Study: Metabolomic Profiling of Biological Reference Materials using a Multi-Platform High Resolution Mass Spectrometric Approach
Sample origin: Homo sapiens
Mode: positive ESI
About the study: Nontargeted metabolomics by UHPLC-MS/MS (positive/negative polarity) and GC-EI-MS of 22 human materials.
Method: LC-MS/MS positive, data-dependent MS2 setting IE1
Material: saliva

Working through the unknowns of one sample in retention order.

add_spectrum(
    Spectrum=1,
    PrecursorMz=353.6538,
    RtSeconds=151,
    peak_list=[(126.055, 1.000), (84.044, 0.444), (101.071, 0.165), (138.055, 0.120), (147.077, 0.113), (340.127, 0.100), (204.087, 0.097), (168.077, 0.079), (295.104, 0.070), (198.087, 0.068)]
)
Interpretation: Fragments with one fitting formula: 147.077 C5H11N2O3+, 138.055 C7H8NO2+, 126.055 C6H8NO2+, 101.071 C4H9N2O+, 84.044 C4H6NO+.

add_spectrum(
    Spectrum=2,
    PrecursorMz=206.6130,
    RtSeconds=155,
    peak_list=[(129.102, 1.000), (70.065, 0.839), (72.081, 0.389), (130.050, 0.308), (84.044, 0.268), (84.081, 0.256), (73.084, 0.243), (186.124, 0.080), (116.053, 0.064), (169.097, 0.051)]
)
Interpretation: No annotation.

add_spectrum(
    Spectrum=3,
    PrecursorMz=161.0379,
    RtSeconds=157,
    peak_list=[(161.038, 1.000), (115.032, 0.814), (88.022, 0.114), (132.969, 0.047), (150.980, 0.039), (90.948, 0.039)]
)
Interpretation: Tentative composition C5H9N2O2S+. This ion alone may not settle the call. Confidence 0.66.
Peak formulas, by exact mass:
161.038: C5H9N2O2S+ precursor
115.032: C4H7N2S+ (CH2O2 lost)
88.022: C3H6NS+ (C2H3NO2 lost)

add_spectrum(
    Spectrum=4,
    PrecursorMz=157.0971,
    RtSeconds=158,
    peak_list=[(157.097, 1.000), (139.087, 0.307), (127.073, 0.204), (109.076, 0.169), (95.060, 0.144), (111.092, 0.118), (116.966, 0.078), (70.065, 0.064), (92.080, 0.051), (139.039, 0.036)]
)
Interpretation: Likely formula C7H12N2O2 ([M+H]+, ion C7H13N2O2+). This scan alone may not settle the call. Confidence 0.90.
Peak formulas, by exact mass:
157.097: C7H13N2O2+ precursor
139.087: C7H11N2O+ (H2O lost)
111.092: C6H11N2+ (CH2O2 lost)
109.076: C6H9N2+ (CH4O2 lost)
95.060: C5H7N2+ (C2H6O2 lost)
70.065: C4H8N+ (C3H5NO2 lost)

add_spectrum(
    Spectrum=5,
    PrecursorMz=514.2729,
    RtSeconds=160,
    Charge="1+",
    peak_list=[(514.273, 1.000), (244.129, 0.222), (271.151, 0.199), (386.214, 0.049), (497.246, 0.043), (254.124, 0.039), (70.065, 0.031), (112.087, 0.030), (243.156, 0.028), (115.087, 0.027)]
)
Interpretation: Tentative composition C20H36N9O7+. This ion alone may not settle the call. Confidence 0.60.
Peak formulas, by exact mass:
514.273: C20H36N9O7+ precursor
497.246: C20H33N8O7+ (NH3 lost)
386.214: C15H28N7O5+
271.151: C10H19N6O3+
254.124: C10H16N5O3+
244.129: C10H18N3O4+
243.156: C9H19N6O2+
115.087: C5H11N2O+
112.087: C5H10N3+
70.065: C4H8N+

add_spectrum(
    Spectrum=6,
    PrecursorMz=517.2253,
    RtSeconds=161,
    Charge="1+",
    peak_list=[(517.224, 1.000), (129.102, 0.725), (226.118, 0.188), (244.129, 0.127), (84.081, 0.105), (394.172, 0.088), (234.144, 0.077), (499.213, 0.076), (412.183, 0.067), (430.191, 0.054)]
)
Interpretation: Fragments with one fitting formula: 129.102 C6H13N2O+, 84.081 C5H10N+.

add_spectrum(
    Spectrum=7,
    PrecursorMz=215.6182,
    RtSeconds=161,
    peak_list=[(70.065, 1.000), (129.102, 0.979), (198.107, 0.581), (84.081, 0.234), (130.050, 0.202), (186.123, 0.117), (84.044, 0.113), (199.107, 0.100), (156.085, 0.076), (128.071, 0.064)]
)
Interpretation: Unknown.

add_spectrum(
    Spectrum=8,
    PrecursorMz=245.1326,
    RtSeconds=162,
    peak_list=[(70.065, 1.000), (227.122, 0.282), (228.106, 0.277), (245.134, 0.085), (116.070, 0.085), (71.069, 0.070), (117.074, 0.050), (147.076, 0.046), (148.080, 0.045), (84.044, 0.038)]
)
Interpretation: Precursor loses NH3 to 228.106, H2O to 227.122. Fragments with one fitting formula: 116.070 C5H10NO2+, 70.065 C4H8N+. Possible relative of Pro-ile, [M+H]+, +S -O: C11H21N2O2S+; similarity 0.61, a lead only.

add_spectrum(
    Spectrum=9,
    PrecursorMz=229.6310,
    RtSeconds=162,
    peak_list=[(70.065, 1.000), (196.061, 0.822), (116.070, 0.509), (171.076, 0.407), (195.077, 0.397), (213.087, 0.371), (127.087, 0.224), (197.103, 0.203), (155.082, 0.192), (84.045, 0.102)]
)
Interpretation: Not annotated.

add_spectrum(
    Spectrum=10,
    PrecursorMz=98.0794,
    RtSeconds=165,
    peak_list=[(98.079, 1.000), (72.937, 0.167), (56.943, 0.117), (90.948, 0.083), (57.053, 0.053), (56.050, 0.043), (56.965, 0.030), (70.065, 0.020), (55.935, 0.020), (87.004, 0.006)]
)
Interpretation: Tentative composition C5H9N2+. What was isolated is the M+1 isotope of that ion.

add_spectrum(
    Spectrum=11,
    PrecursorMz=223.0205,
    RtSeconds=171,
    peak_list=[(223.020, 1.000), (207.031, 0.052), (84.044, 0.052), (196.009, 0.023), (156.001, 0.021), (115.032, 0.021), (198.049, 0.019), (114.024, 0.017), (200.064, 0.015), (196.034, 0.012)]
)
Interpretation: Precursor loses HCN to 196.009.

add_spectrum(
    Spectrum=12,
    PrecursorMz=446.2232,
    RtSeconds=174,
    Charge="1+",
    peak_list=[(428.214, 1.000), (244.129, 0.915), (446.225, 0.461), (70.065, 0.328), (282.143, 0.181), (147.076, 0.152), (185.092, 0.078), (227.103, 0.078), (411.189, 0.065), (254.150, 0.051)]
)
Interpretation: Precursor loses H2O to 428.214. Fragments with one fitting formula: 147.076 C5H11N2O3+, 70.065 C4H8N+.

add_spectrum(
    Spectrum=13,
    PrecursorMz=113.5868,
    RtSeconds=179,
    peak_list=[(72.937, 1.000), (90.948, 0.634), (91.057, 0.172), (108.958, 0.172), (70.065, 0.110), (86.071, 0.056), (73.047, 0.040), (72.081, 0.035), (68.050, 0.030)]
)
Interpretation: Unassigned.

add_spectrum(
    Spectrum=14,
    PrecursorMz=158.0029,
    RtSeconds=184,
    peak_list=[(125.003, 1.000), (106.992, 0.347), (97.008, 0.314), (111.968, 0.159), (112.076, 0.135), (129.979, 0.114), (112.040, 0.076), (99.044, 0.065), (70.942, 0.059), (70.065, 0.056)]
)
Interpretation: No annotation.

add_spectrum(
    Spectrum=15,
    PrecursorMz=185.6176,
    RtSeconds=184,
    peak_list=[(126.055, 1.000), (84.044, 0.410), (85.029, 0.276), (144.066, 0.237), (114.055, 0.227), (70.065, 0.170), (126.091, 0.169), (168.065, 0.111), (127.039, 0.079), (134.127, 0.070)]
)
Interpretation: Not annotated.

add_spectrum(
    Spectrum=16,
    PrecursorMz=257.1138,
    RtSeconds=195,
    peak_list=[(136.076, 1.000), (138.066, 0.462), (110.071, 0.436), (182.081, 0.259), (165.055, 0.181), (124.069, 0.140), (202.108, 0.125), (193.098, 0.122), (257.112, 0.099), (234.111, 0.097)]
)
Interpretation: Tentative composition C11H17N2O5+. Likely class: Carboxylic acids and derivatives. Confidence 0.77.
Peak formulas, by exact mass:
257.112: C11H17N2O5+ precursor
202.108: C9H16NO4+ (C2HNO lost)
193.098: C10H13N2O2+ (CH2O2 + H2O lost)
182.081: C9H12NO3+ (C2H5NO2 lost)
165.055: C9H9O3+ (C2H8N2O2 lost)
136.076: C8H10NO+
Structure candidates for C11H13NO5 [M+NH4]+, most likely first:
O=C(CO)NC(Cc1ccc(O)cc1)C(=O)O (0.26)
other (0.74)

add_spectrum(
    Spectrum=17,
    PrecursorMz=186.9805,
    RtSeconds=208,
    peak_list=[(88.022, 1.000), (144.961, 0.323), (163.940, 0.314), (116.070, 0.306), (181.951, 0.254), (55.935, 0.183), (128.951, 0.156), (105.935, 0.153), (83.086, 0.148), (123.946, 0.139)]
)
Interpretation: Reads as inorganic or metal-containing ion. Confidence 0.80.

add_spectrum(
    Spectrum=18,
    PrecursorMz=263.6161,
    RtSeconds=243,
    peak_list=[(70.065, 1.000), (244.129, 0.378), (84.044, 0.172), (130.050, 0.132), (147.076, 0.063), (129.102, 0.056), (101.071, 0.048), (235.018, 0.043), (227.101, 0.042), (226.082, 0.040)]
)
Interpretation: No annotation.

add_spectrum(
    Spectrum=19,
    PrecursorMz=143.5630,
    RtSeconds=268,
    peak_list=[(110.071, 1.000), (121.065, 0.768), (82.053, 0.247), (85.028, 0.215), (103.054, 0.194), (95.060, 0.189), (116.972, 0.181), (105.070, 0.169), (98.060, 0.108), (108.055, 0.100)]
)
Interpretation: No confident match or formula.

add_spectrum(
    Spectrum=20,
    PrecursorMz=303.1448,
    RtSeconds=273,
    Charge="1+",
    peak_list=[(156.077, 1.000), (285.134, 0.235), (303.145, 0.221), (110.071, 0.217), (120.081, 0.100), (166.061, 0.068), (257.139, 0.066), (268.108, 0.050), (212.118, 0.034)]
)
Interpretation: Tentatively Phe-his, NC(Cc1ccccc1)C(=O)NC(Cc1cnc[nH]1)C(=O)O or a related isomer (C15H18N4O3, [M+H]+). Likely class: Carboxylic acids and derivatives. Confidence 0.59.
Peak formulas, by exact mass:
303.145: C15H19N4O3+ precursor
285.134: C15H17N4O2+ (H2O lost)
268.108: C15H14N3O2+ (H2O + NH3 lost)
257.139: C14H17N4O+ (CH2O2 lost)
166.061: C7H8N3O2+
156.077: C6H10N3O2+
120.081: C8H10N+
110.071: C5H8N3+
Structure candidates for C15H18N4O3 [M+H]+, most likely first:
Phe-his, NC(Cc1ccccc1)C(=O)NC(Cc1cnc[nH]1)C(=O)O (0.59)
NC(Cc1ccccc1)C(=O)C(c1cnc[nH]1)C(N)C(=O)O (0.05)
other (0.36)

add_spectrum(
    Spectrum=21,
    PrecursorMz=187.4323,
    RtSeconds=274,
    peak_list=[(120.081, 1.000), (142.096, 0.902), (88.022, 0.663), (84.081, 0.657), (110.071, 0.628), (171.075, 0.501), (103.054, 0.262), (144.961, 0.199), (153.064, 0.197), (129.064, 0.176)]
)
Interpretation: Unknown.

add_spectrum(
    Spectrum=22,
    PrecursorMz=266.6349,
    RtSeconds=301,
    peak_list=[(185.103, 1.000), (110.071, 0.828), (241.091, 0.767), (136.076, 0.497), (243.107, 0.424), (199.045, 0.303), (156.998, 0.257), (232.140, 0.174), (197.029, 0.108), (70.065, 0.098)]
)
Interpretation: Not annotated.

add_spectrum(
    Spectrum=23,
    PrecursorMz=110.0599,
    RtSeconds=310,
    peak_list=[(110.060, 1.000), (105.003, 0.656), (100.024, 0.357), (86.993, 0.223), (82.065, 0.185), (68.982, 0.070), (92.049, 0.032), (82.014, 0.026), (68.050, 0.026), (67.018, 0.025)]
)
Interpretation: Ion formula C6H8NO+; adduct and structure open. This ion alone may not settle the call. Some main peaks are unassigned, so the spectrum may be mixed.

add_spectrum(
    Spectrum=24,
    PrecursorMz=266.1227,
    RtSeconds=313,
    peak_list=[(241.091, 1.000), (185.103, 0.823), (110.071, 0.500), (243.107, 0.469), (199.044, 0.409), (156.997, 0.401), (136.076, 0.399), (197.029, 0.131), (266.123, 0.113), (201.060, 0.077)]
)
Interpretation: Fragments with one fitting formula: 136.076 C8H10NO+, 110.071 C5H8N3+.

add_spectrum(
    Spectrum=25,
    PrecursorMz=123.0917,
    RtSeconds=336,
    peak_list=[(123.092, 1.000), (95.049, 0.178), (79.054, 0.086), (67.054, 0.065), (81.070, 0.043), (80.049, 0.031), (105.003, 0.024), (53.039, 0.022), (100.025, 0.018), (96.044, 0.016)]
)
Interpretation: Likely formula C7H10N2 ([M+H]+, ion C7H11N2+). Confidence 0.74.
Peak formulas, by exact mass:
123.092: C7H11N2+ precursor
81.070: C6H9+ (CH2N2 lost)
80.049: C5H6N+ (C2H5N lost)
79.054: C6H7+ (CH4N2 lost)
67.054: C5H7+ (C2H4N2 lost)
53.039: C4H5+ (C3H6N2 lost)

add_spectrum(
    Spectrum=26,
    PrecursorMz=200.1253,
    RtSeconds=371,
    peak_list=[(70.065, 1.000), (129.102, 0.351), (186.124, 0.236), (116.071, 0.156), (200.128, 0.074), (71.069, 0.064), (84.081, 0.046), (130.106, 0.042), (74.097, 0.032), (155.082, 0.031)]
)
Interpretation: Likely formula C10H17NO3 ([M+H]+, ion C10H18NO3+). Confidence 0.70.
Peak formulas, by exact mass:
200.128: C10H18NO3+ precursor
116.071: C5H10NO2+ (C5H8O lost)
84.081: C5H10N+
70.065: C4H8N+

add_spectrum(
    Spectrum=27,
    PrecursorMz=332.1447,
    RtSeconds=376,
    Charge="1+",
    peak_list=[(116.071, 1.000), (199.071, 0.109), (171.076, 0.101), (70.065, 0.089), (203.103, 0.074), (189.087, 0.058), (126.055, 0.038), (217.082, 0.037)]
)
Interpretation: Tentatively Glu-Ser-Pro, NC(CCC(=O)O)C(=O)NC(CO)C(=O)N1CCCC1C(=O)O or a related isomer (C13H21N3O7, [M+H]+). Confidence 0.53.
Peak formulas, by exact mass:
203.103: C8H15N2O4+
199.071: C8H11N2O4+
189.087: C7H13N2O4+
171.076: C7H11N2O3+
116.071: C5H10NO2+
70.065: C4H8N+
Structure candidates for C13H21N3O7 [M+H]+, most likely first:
Glu-Ser-Pro, NC(CCC(=O)O)C(=O)NC(CO)C(=O)N1CCCC1C(=O)O (0.53)
other (0.47)

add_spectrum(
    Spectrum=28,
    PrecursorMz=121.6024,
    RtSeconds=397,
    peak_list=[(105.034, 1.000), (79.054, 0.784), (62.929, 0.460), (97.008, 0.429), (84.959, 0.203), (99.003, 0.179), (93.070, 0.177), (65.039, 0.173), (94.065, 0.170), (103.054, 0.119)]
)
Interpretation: Not annotated.

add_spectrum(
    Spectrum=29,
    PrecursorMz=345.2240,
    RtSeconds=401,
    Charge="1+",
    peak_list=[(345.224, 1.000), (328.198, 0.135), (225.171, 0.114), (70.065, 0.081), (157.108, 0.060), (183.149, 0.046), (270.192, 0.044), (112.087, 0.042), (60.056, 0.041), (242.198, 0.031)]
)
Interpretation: Tentatively Arg-Leu-Gly, CC(C)CC(NC(=O)C(N)CCCN=C(N)N)C(=O)NCC(=O)O or a related isomer (C14H28N6O4, [M+H]+). Likely class: Polypeptides. Confidence 0.51.
Peak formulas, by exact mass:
345.224: C14H29N6O4+ precursor
328.198: C14H26N5O4+ (NH3 lost)
270.192: C12H24N5O2+ (C2H5NO2 lost)
242.198: C11H24N5O+
225.171: C11H21N4O+
183.149: C10H19N2O+
157.108: C6H13N4O+
112.087: C5H10N3+
70.065: C4H8N+
Structure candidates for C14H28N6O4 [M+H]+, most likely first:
Arg-Leu-Gly, CC(C)CC(NC(=O)C(N)CCCN=C(N)N)C(=O)NCC(=O)O (0.19)
Arg-Ile-Gly, CCC(C)C(NC(=O)C(N)CCCN=C(N)N)C(=O)NCC(=O)O (0.08)
other (0.73)

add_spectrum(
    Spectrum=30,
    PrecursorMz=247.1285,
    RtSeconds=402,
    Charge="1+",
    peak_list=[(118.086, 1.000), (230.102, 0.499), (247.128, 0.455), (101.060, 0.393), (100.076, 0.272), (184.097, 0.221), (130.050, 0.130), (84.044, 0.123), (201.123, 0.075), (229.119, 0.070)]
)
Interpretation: Tentatively gamma-glutamylvaline, CC(C)C(NC(=O)CCC(N)C(=O)O)C(=O)O (C10H18N2O5, [M+H]+). Likely class: Carboxylic acids and derivatives. Confidence 0.69.
Peak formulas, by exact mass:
247.128: C10H19N2O5+ precursor
230.102: C10H16NO5+ (NH3 lost)
229.119: C10H17N2O4+ (H2O lost)
201.123: C9H17N2O3+ (CH2O2 lost)
184.097: C9H14NO3+ (CH5NO2 lost)
130.050: C5H8NO3+
118.086: C5H12NO2+
101.060: C5H9O2+
100.076: C5H10NO+
84.044: C4H6NO+
Structure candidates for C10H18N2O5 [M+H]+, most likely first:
gamma-glutamylvaline, CC(C)C(NC(=O)CCC(N)C(=O)O)C(=O)O (0.69)
2-amino-5-[[(1S)-1-carboxybutyl]amino]-5-oxopentanoic acid, CCCC(NC(=O)CCC(N)C(=O)O)C(=O)O (0.08)
other (0.23)

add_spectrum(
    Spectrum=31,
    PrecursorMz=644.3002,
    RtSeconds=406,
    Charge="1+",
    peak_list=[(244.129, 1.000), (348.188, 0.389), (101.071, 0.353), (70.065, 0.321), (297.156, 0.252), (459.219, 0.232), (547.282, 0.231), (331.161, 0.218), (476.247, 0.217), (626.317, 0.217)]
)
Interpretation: Fragments with one fitting formula: 101.071 C4H9N2O+, 70.065 C4H8N+.

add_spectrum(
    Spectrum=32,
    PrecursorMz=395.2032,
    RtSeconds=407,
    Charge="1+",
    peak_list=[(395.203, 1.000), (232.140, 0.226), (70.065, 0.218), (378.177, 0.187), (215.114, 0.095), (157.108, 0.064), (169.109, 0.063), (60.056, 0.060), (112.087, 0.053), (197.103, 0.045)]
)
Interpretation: Tentatively Arg-Gly-Tyr, NC(N)=NCCCC(N)C(=O)NCC(=O)NC(Cc1ccc(O)cc1)C(=O)O or a related isomer (C17H26N6O5, [M+H]+). Confidence 0.54.
Peak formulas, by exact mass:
395.203: C17H27N6O5+ precursor
378.177: C17H24N5O5+ (NH3 lost)
232.140: C8H18N5O3+
215.114: C8H15N4O3+
197.103: C8H13N4O2+
169.109: C7H13N4O+
157.108: C6H13N4O+
112.087: C5H10N3+
70.065: C4H8N+
Structure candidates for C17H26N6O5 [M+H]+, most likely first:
Arg-Gly-Tyr, NC(N)=NCCCC(N)C(=O)NCC(=O)NC(Cc1ccc(O)cc1)C(=O)O (0.54)
other (0.46)

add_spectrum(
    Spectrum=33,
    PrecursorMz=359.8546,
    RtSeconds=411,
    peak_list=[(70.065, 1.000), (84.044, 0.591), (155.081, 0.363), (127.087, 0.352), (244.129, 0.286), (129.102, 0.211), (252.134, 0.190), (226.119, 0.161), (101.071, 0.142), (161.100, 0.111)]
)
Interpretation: Fragments with one fitting formula: 155.081 C7H11N2O2+, 129.102 C6H13N2O+, 127.087 C6H11N2O+, 101.071 C4H9N2O+, 84.044 C4H6NO+, 70.065 C4H8N+.

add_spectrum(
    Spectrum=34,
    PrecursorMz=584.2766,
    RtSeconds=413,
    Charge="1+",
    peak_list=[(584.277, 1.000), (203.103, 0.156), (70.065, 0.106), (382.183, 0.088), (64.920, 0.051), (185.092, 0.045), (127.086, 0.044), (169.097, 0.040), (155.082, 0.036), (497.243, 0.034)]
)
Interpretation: Fragments with one fitting formula: 169.097 C8H13N2O2+, 155.082 C7H11N2O2+, 127.086 C6H11N2O+, 70.065 C4H8N+.
